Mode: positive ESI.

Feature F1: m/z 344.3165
High (>30%): 43.0535 [C3H7+] 57.0695 [C4H9+] 88.0753 [C4H10NO+]
Mid (10-30%): 41.0383 [C3H5+] 56.0491 [C3H6N+] 74.0592 [C3H8NO+]
Low (<10%): 42.0332 44.0489 [C2H6N+] 45.0325 [C2H5O+] 69.0686 70.0649 [C4H8N+] 71.0832 81.0692 85.1001 86.0961 88.1217 89.0789 98.0602 119.0855 122.0228 124.0748 128.0646 145.0768 204.0346 211.1310 251.0932 254.1093 284.2946
Best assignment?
C20H42NO3+; most likely C20H41NO3 as [M+H]+. No structure assigned. (p = 0.82). Elutes at 113 s.

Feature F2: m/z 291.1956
High (>30%): 111.0799 [C7H11O+] 123.0794 [C8H11O+] 151.0751 [C9H11O2+] 207.1379 [C13H19O2+ loss of C5H8O]
Mid (10-30%): 43.0172 [C2H3O+] 43.0531 [C3H7+] 57.0330 [C3H5O+] 67.0526 93.0682 97.0640 [C6H9O+] 107.0852 [C8H11+] 123.1187 132.0560 [C9H8O+•] 147.0794 [C10H11O+] 149.1341 157.1010 [C12H13+] 177.0894 [C11H13O2+] 189.1269 [C13H17O+] 191.1416 [C13H19O+] 233.1528 [C15H21O2+ loss of C3H6O] 251.1251
Low (<10%): 95.0485 [C6H7O+] 109.0638 [C7H9O+] 133.0638 [C9H9O+] 179.1059 [C11H15O2+] 181.1002 181.1220 [C11H17O2+] 273.1685
Annotation?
C18H27O3+; most likely C18H26O3 as [M+H]+. No structure assigned. (p = 0.84). Elutes at 114 s.

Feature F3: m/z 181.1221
High (>30%): 41.0375 [C3H5+] 43.0171 [C2H3O+] 55.0172 [C3H3O+] 55.0541 [C4H7+] 56.9641 65.0391 [C5H5+] 77.0383 [C6H5+] 91.0534 [C7H7+ loss of C4H10O2] 105.0688 [C8H9+ loss of C3H8O2] 114.9515
Mid (10-30%): 42.9992 44.9782 45.0160 46.9940 59.0484 [C3H7O+] 69.0688 [C5H9+] 73.0458 79.0530 [C6H7+] 93.0704 [C7H9+ loss of C4H8O2] 99.9289 117.0706 [C9H9+ loss of C2H8O2] 164.0604
Low (<10%): 40.9172 40.9900 46.0151 75.0254 80.9720 106.0756
What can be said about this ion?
[M+H]+ of C11H16O2; best candidate, uncertain: Dihydroactinidiolide, CC1(C)CCCC2(C)OC(=O)C=C12. (p = 0.70). Elutes at 116 s.
Ranked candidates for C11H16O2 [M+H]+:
- Dihydroactinidiolide, CC1(C)CCCC2(C)OC(=O)C=C12, p=0.70
- 4-(4-methylpent-3-enyl)-2,3-dihydropyran-6-one, CC(C)=CCCC1=CC(=O)OCC1, p=0.07
- not listed, p=0.23

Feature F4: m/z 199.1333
High (>30%): 55.0540 [C4H7+] 128.0623
Mid (10-30%): 41.0380 [C3H5+] 46.0277 117.0698 [C9H9+ loss of C2H10O3] 127.0542 137.0351
Low (<10%): 53.0371 55.0761 115.0550
What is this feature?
Best ion formula, uncertain: C11H19O3+. (p = 0.84). Elutes at 116 s.

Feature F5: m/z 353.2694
High (>30%): 261.2215 [C18H29O+ loss of C3H8O3] 353.2690 [C21H37O4+ precursor]
Mid (10-30%): 109.1009 [C8H13+] 243.2108 [C18H27+] 335.2576 [C21H35O3+ loss of H2O]
Low (<10%): 67.0536 [C5H7+] 81.0692 [C6H9+] 93.0694 [C7H9+] 95.0854 [C7H11+] 107.0850 119.0834 121.1009 [C9H13+] 123.1163 [C9H15+] 133.1012 135.1165 [C10H15+] 137.1322 145.1006 [C11H13+] 149.1323 [C11H17+] 159.1163 [C12H15+] 161.1325 [C12H17+] 163.1473 [C12H19+] 173.1317 [C13H17+] 175.1484 [C13H19+] 177.1640 [C13H21+] 187.1476 [C14H19+] 233.2264 261.2798 279.2316 [C18H31O2+ loss of C3H6O2]
Best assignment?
Tentatively the lipid MG 18:3 (C21H36O4, [M+H]+). (p = 0.52). Elutes at 119 s.

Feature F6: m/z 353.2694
High (>30%): 67.0541 [C5H7+] 81.0699 [C6H9+] 93.0696 [C7H9+] 95.0854 [C7H11+] 107.0855 [C8H11+] 109.1011 [C8H13+] 121.1014 [C9H13+] 135.1168 [C10H15+] 149.1329 [C11H17+] 243.2109 [C18H27+] 261.2212 [C18H29O+ loss of C3H8O3]
Mid (10-30%): 69.0698 [C5H9+] 79.0543 [C6H7+] 83.0851 [C6H11+] 91.0538 [C7H7+] 105.0695 [C8H9+] 119.0859 [C9H11+] 123.1171 [C9H15+] 131.0853 [C10H11+] 133.1009 [C10H13+] 137.1316 [C10H17+] 145.1011 [C11H13+] 147.1170 [C11H15+] 159.1168 [C12H15+] 161.1317 [C12H17+] 163.1482 [C12H19+] 173.1330 [C13H17+] 187.1490
Which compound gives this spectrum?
Tentatively the lipid MG 18:3 (C21H36O4, [M+H]+). (p = 0.57). Elutes at 120 s.

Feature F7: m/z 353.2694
High (>30%): 243.2108 [C18H27+] 261.2211 [C18H29O+ loss of C3H8O3] 353.2691 [C21H37O4+ precursor]
Mid (10-30%): 81.0690 [C6H9+] 335.2578 [C21H35O3+ loss of H2O]
Low (<10%): 67.0540 [C5H7+] 93.0693 95.0851 [C7H11+] 107.0847 109.1013 [C8H13+] 119.0854 121.1007 [C9H13+] 123.1168 [C9H15+] 131.0856 133.1006 [C10H13+] 135.1162 [C10H15+] 137.1318 145.1013 [C11H13+] 149.1320 [C11H17+] 159.1164 [C12H15+] 161.1325 163.1476 [C12H19+] 173.1322 [C13H17+] 177.1634 187.1474 [C14H19+] 261.2806 263.2361 279.2310
What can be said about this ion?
Tentatively the lipid MG 18:3 (C21H36O4, [M+H]+). (p = 0.56). Elutes at 122 s.

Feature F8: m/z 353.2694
High (>30%): 67.0541 [C5H7+] 79.0540 [C6H7+] 81.0695 [C6H9+] 93.0693 [C7H9+] 95.0850 [C7H11+]
Mid (10-30%): 41.0376 [C3H5+] 43.0536 [C3H7+] 55.0541 [C4H7+] 77.0382 [C6H5+] 91.0537 [C7H7+] 105.0692 [C8H9+] 107.0852 [C8H11+] 109.1008 [C8H13+] 121.1010 [C9H13+] 131.0855 [C10H11+] 145.1009 [C11H13+]
Low (<10%): 43.0173 [C2H3O+] 57.0334 [C3H5O+] 57.0697 [C4H9+] 69.0703 [C5H9+] 81.1147 83.0846 [C6H11+] 117.0699 [C9H9+] 119.0868 123.1166 [C9H15+] 133.1004 [C10H13+] 135.1172 [C10H15+] 159.1161 [C12H15+]
What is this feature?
Likely the lipid MG 18:3 (C21H36O4, [M+H]+). (p = 0.78). Elutes at 122 s.

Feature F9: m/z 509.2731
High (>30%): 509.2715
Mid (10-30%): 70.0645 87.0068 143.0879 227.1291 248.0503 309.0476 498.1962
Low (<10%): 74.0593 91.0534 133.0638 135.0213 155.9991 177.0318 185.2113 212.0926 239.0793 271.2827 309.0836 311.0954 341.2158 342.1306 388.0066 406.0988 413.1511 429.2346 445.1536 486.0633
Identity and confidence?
Low-mass fragments fit 91.0534 C7H7+, 87.0068 C3H3O3+, 74.0593 C3H8NO+, 70.0645 C4H8N+. No confident formula. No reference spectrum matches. Elutes at 124 s.

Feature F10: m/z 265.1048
High (>30%): 56.9649 83.0480 [C5H7O+] 85.0646 [C5H9O+] 97.0651 [C6H9O+] 111.0185 125.0956 [C8H13O+] 149.0344 197.1317 209.0845 265.1029 [C12H18NaO5+ precursor]
Mid (10-30%): 155.8092 158.0732
Low (<10%): 85.1143 97.0944 209.1417
Identity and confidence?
Best ion formula, uncertain: C12H18NaO5+. A better scan would help confirm this. (p = 0.82). Elutes at 126 s.

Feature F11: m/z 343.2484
High (>30%): 43.0538 [C3H7+] 55.0535 [C4H7+] 57.0327 [C3H5O+] 67.0536 [C5H7+] 69.0695 [C5H9+] 79.0546 [C6H7+] 81.0693 [C6H9+] 83.0856 [C6H11+] 91.0532 [C7H7+] 93.0697 [C7H9+] 95.0853 [C7H11+] 109.1006 [C8H13+]
Mid (10-30%): 41.0377 [C3H5+] 44.0488 57.0690 [C4H9+] 84.0889 97.0640 [C6H9O+] 97.1005 [C7H13+] 107.0852 [C8H11+] 111.0800 [C7H11O+] 121.0273 [C7H5O2+] 135.1166 [C10H15+] 137.0585 [C8H9O2+] 142.0797 149.0249 162.0297 163.1471 [C12H19+] 178.0247
What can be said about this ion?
C19H35O5+; most likely C19H34O5 as [M+H]+. No structure assigned. A better scan would help confirm this. (p = 0.83). Elutes at 127 s.

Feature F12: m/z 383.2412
High (>30%): 41.0378 [C3H5+] 67.0536 [C5H7+] 69.0693 [C5H9+] 81.0695 [C6H9+] 109.0999 [C8H13+] 111.0434 [C6H7O2+] 111.0812 [C7H11O+] 170.1071 214.0983 223.1331 261.0452 289.0872
Mid (10-30%): 79.1048 93.0706 [C7H9+] 98.9735 117.0689 [C9H9+] 132.9929 148.0889 [C10H12O+•] 179.0740 227.1288 234.1185 251.0923 315.0604
Low (<10%): 78.0595 81.0897 84.9567 135.0117 289.1280
Which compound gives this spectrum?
Tentatively the lipid MG 16:1;O2 (C19H36O6, [M+Na]+). Another ion of the same compound would help confirm this. (p = 0.54). Elutes at 127 s.

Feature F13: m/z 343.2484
High (>30%): 55.0532 [C4H7+] 57.0331 [C3H5O+] 57.0697 [C4H9+] 67.0540 [C5H7+] 69.0701 [C5H9+] 71.0857 [C5H11+] 81.0694 [C6H9+] 83.0852 [C6H11+] 93.0696 [C7H9+] 97.0648 [C6H9O+] 97.1021 107.0856 [C8H11+] 109.1008 [C8H13+] 121.1014 [C9H13+] 123.1172 [C9H15+] 135.1172 [C10H15+] 139.1110 [C9H15O+] 149.1324 [C11H17+] 205.1942 [C15H25+] 343.2470 [C19H35O5+ precursor]
Mid (10-30%): 79.0543 [C6H7+] 95.0843 [C7H11+] 111.0799 [C7H11O+] 125.0963 [C8H13O+] 133.1017 [C10H13+] 193.0483 223.2047 [C15H27O+] 269.2108 [C16H29O3+ loss of C3H6O2]
What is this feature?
C19H35O5+; most likely C19H34O5 as [M+H]+. No structure assigned. (p = 0.78). Elutes at 128 s.

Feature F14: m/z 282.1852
High (>30%): 93.0566 [C6H7N+•] 117.0571 [C8H7N+•] 130.0643 [C9H8N+] 155.0732 [C11H9N+•] 167.0720 [C12H9N+•] 168.0808 [C12H10N+] 180.0817 182.0961 [C13H12N+] 194.0951 [C14H12N+ loss of C5H12O] 210.0894 [C14H12NO+ loss of C5H12]
Mid (10-30%): 53.0380 [C4H5+] 57.0692 [C4H9+] 75.0230 80.0505 91.0528 [C7H7+] 106.0648 [C7H8N+] 109.0646 [C7H9O+] 141.0706 143.0717 [C10H9N+•] 154.0641 [C11H8N+] 156.0810 [C11H10N+] 158.0956 [C11H12N+] 165.0696 [C13H9+] 169.0892 170.0583 [C11H8NO+] 177.0563 181.0891 [C13H11N+•] 183.0652
Identity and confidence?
C19H24NO+; most likely C19H23NO as [M+H]+. No structure assigned. (p = 0.88). Elutes at 129 s.

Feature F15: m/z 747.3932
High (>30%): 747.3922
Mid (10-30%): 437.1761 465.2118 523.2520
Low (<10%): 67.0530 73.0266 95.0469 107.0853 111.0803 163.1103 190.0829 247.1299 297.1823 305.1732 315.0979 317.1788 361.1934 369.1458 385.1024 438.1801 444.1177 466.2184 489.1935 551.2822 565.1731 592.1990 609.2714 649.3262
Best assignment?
Low-mass fragments fit 107.0853 C8H11+. No confident formula. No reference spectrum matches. Elutes at 129 s.

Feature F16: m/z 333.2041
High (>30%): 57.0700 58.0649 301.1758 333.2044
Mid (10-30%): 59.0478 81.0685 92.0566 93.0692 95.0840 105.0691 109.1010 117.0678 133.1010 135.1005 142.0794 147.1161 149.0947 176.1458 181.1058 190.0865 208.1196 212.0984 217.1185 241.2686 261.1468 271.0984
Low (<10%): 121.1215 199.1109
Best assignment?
Best ion formula, uncertain: C20H29O4+. This spectrum alone may not be enough to confirm it. Elutes at 129 s.

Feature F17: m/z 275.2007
High (>30%): 43.0170 [C2H3O+] 93.0699 [C7H9+] 95.0841 [C7H11+] 119.0849 [C9H11+] 135.0807 [C9H11O+] 137.0965 [C9H13O+] 173.1325 [C13H17+] 191.1407 201.1285 257.1899 [C18H25O+ loss of H2O] 275.2018 [C18H27O2+ precursor]
Mid (10-30%): 57.0689 [C4H9+] 69.0678 107.0870 109.1001 [C8H13+] 112.9998 123.1185 132.0862 133.1000 [C10H13+] 145.1032 149.0939 175.1101 [C12H15O+] 183.1163 187.1471 [C14H19+ loss of C4H8O2] 190.1329 213.1613 [C16H21+ loss of C2H6O2] 219.1376 [C14H19O2+ loss of C4H8] 233.1800
Annotation?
C18H27O2+; most likely C18H26O2 as [M+H]+. No structure assigned. (p = 0.72). Elutes at 132 s.
Ranked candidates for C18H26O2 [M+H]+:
- CC(=O)C=CC=C(C)C=CC12OC1(C)CCCC2(C)C, p=0.33
- CC(=O)C=CC=C(C)C=CC1=C(C)C(O)CCC1(C)C, p=0.12
- CC(=O)CCC=C(C)C=CC1C(C)=CC(=O)CC1(C)C, p=0.10
- CC(=O)C=CC1C(C)=CC(=O)C2C(C)(C)CCCC12C, p=0.05
- not listed, p=0.40

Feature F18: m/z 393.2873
High (>30%): 57.0695 [C4H9+] 302.1860 [C19H26O3+•]
Mid (10-30%): 209.1285 [C11H17N2O2+] 218.1287 [C12H16N3O+] 275.1749 [C16H23N2O2+] 292.2020 293.1856 [C16H25N2O3+] 376.2593 [C21H34N3O3+ loss of NH3]
Low (<10%): 125.0705 [C6H9N2O+] 126.0548 [C6H8NO2+] 191.1178 208.1440 [C11H18N3O+] 210.1129 219.1127
Identity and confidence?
[M+NH4]+ of C21H33N3O3, probably CC(C)(C)C(=O)Nc1cc(NC(=O)C(C)(C)C)cc(NC(=O)C(C)(C)C)c1. (p = 0.71). Elutes at 135 s.
Ranked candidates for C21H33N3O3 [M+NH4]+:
- CC(C)(C)C(=O)Nc1cc(NC(=O)C(C)(C)C)cc(NC(=O)C(C)(C)C)c1, p=0.71
- CC(C)(C)C(=O)Nc1cccc(NC(=O)C(C)(C)C)c1NC(=O)C(C)(C)C, p=0.04
- not listed, p=0.25

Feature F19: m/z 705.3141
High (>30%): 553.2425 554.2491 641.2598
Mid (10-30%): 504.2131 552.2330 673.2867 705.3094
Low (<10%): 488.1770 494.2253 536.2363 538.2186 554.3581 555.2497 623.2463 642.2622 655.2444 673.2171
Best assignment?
Neutral losses: CH4O to 673.2867. Formula candidates: C38H49N4O5S2+ 0.29. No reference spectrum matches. Elutes at 138 s.

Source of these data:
Species: Thapsia garganica
Preparation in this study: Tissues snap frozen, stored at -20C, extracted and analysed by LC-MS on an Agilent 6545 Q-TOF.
Study: Thapsia Chemical Defense
Tags: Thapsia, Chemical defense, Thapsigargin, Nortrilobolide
